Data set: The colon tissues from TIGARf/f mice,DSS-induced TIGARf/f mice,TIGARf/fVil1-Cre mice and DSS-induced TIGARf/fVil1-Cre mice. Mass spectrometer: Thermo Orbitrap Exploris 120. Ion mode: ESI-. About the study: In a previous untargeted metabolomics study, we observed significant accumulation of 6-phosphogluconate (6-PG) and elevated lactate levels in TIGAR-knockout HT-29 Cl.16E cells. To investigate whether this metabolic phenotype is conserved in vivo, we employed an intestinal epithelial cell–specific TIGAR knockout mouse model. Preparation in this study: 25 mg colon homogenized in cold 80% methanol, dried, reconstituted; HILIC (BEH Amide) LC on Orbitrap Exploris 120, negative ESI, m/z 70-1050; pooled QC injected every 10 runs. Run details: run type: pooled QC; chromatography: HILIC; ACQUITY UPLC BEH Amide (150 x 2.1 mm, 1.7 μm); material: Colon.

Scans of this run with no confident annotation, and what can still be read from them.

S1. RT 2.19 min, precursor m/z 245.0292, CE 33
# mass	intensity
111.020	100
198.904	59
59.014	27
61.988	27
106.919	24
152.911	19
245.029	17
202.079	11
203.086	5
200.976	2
Small ions: 111.020 C4H3N2O2-, 59.014 C2H3O2-. The spectrum may be mixed.

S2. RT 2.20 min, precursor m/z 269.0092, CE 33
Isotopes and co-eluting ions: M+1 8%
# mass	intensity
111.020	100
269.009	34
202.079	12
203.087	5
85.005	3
Ranked ion formulas (unconfirmed): C6H11N2O6P2-, score 0.28. Small ions: 111.020 C4H3N2O2-.

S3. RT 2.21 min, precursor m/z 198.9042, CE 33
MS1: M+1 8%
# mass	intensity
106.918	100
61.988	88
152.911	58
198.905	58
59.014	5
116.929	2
Likely inorganic or metal-containing ion. Estimated probability 0.80.

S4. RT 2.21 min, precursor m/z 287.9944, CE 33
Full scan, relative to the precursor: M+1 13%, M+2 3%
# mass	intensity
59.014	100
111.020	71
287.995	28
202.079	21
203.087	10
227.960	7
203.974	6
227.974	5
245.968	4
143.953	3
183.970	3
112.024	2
Ranked ion formulas (unconfirmed): C8H8N3O5P2-, score 0.60. If right, neutral C8H9N3O5P2, [M-H]-. If C8H8N3O5P2-: fragments: 203.974 C4H4N3O3P2-, 111.020 C4H3N2O2-, 59.014 C2H3O2-.

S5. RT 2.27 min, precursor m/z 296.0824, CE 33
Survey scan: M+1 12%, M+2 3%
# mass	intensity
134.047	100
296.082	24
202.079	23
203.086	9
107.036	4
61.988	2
[M-H]- of C11H15N5O3S; probably 5'-methylthioadenosine, CSCC1OC(n2cnc3c(N)ncnc32)C(O)C1O or a near isomer. Estimated probability 0.79.
Chance of each structure for C11H15N5O3S [M-H]-: 0.38 5'-methylthioadenosine, CSCC1OC(n2cnc3c(N)ncnc32)C(O)C1O; 0.62 other
Peak formulas, by exact mass: 134.047 = C5H4N5-; 296.082 = C11H14N5O3S- (precursor)

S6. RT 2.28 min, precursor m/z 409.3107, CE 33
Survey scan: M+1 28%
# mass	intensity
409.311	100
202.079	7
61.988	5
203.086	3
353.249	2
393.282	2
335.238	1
Tentative composition C28H41O2-.

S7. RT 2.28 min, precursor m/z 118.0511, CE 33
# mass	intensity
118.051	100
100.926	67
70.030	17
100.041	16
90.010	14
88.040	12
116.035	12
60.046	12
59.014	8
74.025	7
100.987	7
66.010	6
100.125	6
Ion C4H8NO3-, likely [M-H]- of C4H9NO3; structure open. The spectrum may be mixed.

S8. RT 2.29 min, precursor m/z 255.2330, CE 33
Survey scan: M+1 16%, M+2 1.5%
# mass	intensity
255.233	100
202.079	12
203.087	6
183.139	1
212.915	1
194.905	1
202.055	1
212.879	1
Ion C16H31O2-, likely [M-H]- of C16H32O2; structure open.
